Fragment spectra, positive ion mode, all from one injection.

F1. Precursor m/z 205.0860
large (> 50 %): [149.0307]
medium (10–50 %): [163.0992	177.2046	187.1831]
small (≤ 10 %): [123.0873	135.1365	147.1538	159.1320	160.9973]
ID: The ion is C12H13O3+. Possibly formed in the source. Some main peaks are unassigned, so the spectrum may be mixed. Retention time: 7.1 min.

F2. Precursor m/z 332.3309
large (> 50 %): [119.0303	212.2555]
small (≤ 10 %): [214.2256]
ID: Tentative composition C23H42N+. Some main peaks are unassigned, so the spectrum may be mixed. Retention time: 6.9 min.

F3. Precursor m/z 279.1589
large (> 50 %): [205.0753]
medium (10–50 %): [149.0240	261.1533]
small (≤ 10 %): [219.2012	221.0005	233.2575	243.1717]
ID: Tentative composition C16H23O4+. Some main peaks are unassigned, so the spectrum may be mixed. Retention time: 7.1 min.

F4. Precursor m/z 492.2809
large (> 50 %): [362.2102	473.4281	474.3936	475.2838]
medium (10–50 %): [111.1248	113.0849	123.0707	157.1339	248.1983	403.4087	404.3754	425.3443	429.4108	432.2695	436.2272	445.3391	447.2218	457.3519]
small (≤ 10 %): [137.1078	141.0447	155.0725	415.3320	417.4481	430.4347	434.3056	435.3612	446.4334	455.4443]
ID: The ion is C23H42NO10+. This scan alone may not settle the call. Some main peaks are unassigned, so the spectrum may be mixed. Retention time: 6.8 min.

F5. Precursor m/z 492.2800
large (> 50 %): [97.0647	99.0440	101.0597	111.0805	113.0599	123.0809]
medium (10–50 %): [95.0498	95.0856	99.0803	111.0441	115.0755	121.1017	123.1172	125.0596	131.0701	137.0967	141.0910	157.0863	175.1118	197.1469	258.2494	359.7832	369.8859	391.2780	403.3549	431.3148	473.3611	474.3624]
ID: Tentative composition C23H42NO10+. Retention time: 7.1 min.
Annotated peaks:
  175.1118 = C12H15O+
  157.0863 = C8H13O3+
  141.0910 = C8H13O2+
  137.0967 = C9H13O+
  131.0701 = C6H11O3+
  125.0596 = C7H9O2+
  123.1172 = C9H15+
  123.0809 = C8H11O+
  121.1017 = C9H13+
  115.0755 = C6H11O2+
  113.0599 = C6H9O2+
  111.0805 = C7H11O+
  111.0441 = C6H7O2+
  101.0597 = C5H9O2+
  99.0803 = C6H11O+
  99.0440 = C5H7O2+
  97.0647 = C6H9O+
  95.0856 = C7H11+
  95.0498 = C6H7O+

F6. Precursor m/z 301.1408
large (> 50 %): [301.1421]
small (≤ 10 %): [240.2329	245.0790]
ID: Likely formula C16H22O4 ([M+Na]+, ion C16H22NaO4+). This scan alone may not settle the call. Retention time: 7.1 min.
Candidates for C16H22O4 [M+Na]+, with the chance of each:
  26% Dibutyl phthalate, CCCCOC(=O)c1ccccc1C(=O)OCCCC
  74% other
Annotated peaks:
  301.1421 = C16H22NaO4+ (precursor)
  245.0790 = C12H14NaO4+ loss of C4H8

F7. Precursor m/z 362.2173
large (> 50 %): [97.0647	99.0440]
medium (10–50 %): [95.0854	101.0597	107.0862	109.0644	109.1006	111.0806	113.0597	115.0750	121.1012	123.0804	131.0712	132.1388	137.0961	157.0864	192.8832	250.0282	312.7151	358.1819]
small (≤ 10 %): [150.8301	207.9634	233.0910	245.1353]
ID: Likely formula C17H28O7 ([M+NH4]+, ion C17H32NO7+). Retention time: 7.0 min.
Annotated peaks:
  157.0864 = C8H13O3+
  137.0961 = C9H13O+
  131.0712 = C6H11O3+
  123.0804 = C8H11O+
  121.1012 = C9H13+
  115.0750 = C6H11O2+
  113.0597 = C6H9O2+
  111.0806 = C7H11O+
  109.1006 = C8H13+
  109.0644 = C7H9O+
  107.0862 = C8H11+
  101.0597 = C5H9O2+
  99.0440 = C5H7O2+
  97.0647 = C6H9O+
  95.0854 = C7H11+

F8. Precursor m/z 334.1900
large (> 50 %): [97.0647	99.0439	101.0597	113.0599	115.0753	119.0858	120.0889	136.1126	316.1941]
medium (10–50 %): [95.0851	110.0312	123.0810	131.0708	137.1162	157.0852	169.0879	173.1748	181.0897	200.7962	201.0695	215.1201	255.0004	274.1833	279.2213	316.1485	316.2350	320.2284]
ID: By mass alone: 136.1126 C9H14N+, 131.0708 C6H11O3+, 123.0810 C8H11O+, 119.0858 C9H11+, 115.0753 C6H11O2+, 113.0599 C6H9O2+, 101.0597 C5H9O2+, 99.0439 C5H7O2+, 97.0647 C6H9O+, 95.0851 C7H11+. Retention time: 6.8 min.

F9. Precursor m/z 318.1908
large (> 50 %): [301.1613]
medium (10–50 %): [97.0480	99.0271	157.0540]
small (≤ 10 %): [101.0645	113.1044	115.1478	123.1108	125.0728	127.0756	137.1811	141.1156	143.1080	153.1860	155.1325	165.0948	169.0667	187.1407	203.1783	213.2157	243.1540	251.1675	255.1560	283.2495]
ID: The ion is C15H28NO6+. This scan alone may not settle the call. Retention time: 7.0 min.

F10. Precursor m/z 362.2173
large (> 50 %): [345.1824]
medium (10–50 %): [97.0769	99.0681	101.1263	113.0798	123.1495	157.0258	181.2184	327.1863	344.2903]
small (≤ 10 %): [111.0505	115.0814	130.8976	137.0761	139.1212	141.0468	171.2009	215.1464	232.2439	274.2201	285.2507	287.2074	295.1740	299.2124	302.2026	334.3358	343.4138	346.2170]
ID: The ion is C17H32NO7+. This scan alone may not settle the call. Some main peaks are unassigned, so the spectrum may be mixed. Retention time: 7.0 min.

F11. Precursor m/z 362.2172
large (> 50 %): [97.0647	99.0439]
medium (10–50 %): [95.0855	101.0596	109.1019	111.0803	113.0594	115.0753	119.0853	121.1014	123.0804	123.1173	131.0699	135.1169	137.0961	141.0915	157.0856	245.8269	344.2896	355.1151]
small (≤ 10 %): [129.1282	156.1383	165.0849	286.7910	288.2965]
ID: Likely formula C17H28O7 ([M+NH4]+, ion C17H32NO7+). Retention time: 6.8 min.
Annotated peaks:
  157.0856 = C8H13O3+
  156.1383 = C9H18NO+
  141.0915 = C8H13O2+
  137.0961 = C9H13O+
  135.1169 = C10H15+
  131.0699 = C6H11O3+
  129.1282 = C8H17O+
  123.1173 = C9H15+
  123.0804 = C8H11O+
  121.1014 = C9H13+
  119.0853 = C9H11+
  115.0753 = C6H11O2+
  113.0594 = C6H9O2+
  111.0803 = C7H11O+
  109.1019 = C8H13+
  101.0596 = C5H9O2+
  99.0439 = C5H7O2+
  97.0647 = C6H9O+
  95.0855 = C7H11+

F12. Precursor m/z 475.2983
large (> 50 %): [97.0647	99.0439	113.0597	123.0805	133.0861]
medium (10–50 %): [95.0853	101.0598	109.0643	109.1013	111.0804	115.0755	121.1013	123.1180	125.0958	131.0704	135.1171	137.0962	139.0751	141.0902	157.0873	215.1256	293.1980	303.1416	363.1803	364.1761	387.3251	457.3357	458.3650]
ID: Ranked ion formulas (unconfirmed): C27H43N2O3S+ (81% of fragment height). Top candidate: [M+H]+ of C27H42N2O3S. If C27H43N2O3S+: fragment formulas: 387.3251 C26H43O2+, 303.1416 C18H23O2S+, 139.0751 C8H11O2+, 137.0962 C9H13O+, 135.1171 C10H15+, 131.0704 C6H11O3+, 125.0958 C8H13O+, 123.0805 C8H11O+, 121.1013 C9H13+, 115.0755 C6H11O2+, 113.0597 C6H9O2+, 111.0804 C7H11O+, 109.1013 C8H13+, 109.0643 C7H9O+, 101.0598 C5H9O2+, 99.0439 C5H7O2+, 97.0647 C6H9O+, 95.0853 C7H11+. Retention time: 6.9 min.

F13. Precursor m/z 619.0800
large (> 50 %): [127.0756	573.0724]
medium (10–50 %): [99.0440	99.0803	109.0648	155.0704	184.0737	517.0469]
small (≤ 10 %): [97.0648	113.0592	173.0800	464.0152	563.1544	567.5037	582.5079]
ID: By mass alone: 155.0704 C8H11O3+, 127.0756 C7H11O2+, 109.0648 C7H9O+, 99.0803 C6H11O+, 99.0440 C5H7O2+. Retention time: 7.0 min.

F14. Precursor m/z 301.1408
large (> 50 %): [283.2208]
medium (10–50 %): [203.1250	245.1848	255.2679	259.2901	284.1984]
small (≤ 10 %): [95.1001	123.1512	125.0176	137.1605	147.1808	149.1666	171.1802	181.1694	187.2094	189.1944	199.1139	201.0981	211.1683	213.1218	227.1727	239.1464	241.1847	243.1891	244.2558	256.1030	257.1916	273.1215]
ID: The ion is C16H22NaO4+. This ion alone may not settle the call. Some main peaks are unassigned, so the spectrum may be mixed. Retention time: 7.1 min.

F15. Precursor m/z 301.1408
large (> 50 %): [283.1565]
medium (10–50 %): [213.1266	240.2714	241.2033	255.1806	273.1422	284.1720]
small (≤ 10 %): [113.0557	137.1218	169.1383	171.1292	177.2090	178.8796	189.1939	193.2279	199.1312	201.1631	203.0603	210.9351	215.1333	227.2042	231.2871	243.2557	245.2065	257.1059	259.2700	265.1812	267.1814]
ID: Tentative composition C16H22NaO4+. Some main peaks are unassigned, so the spectrum may be mixed. Retention time: 6.9 min.

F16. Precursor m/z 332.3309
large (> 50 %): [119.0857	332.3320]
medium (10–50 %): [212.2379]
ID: [M]+ of C23H42N; probably dodecyl-[(4-ethylphenyl)methyl]-dimethylazanium, CCCCCCCCCCCC[N+](C)(C)Cc1ccc(CC)cc1 or a near isomer. Retention time: 6.9 min.
Candidates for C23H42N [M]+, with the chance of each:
  72% dodecyl-[(4-ethylphenyl)methyl]-dimethylazanium, CCCCCCCCCCCC[N+](C)(C)Cc1ccc(CC)cc1
  28% other
Annotated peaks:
  332.3320 = C23H42N+ (precursor)
  212.2379 = C14H30N+
  119.0857 = C9H11+

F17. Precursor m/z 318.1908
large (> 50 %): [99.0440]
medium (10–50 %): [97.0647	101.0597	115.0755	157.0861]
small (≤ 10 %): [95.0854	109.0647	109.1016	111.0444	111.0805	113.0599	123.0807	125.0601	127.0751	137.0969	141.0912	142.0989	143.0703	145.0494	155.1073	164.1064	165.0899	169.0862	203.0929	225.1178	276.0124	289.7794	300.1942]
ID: Likely formula C15H24O6 ([M+NH4]+, ion C15H28NO6+). Retention time: 7.0 min.
Candidates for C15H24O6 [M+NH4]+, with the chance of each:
  11% CC=COC1C(C2COC(C)(C)O2)OC2OC(C)(C)OC21
  89% other
Annotated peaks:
  169.0862 = C9H13O3+
  157.0861 = C8H13O3+
  145.0494 = C6H9O4+
  141.0912 = C8H13O2+
  125.0601 = C7H9O2+
  123.0807 = C8H11O+
  115.0755 = C6H11O2+
  113.0599 = C6H9O2+
  111.0805 = C7H11O+
  111.0444 = C6H7O2+
  109.0647 = C7H9O+
  101.0597 = C5H9O2+
  99.0440 = C5H7O2+
  97.0647 = C6H9O+
  95.0854 = C7H11+

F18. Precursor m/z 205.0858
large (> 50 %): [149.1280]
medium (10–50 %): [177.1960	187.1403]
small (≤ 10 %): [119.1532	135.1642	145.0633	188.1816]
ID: Tentative composition C12H13O3+. This scan alone may not settle the call. Some main peaks are unassigned, so the spectrum may be mixed. Retention time: 6.9 min.

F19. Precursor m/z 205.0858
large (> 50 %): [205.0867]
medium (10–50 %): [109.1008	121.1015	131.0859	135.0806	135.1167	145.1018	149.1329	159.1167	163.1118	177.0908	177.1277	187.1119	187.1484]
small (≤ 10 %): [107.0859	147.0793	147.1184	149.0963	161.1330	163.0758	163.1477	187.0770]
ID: Tentative composition C12H13O3+. This scan alone may not settle the call. Retention time: 6.9 min.

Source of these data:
Organism: Homo sapiens
Acquired on: LTQ Orbitrap Velos
Time: 8 h
Method: lipidomics LC-MS/MS positive mode, LTQ Orbitrap Velos
Material: hepatocarcinoma cell line cells
Extract: chloroform/methanol lipid phase (MPLEx)
Treatment: Ebola virus infection
Data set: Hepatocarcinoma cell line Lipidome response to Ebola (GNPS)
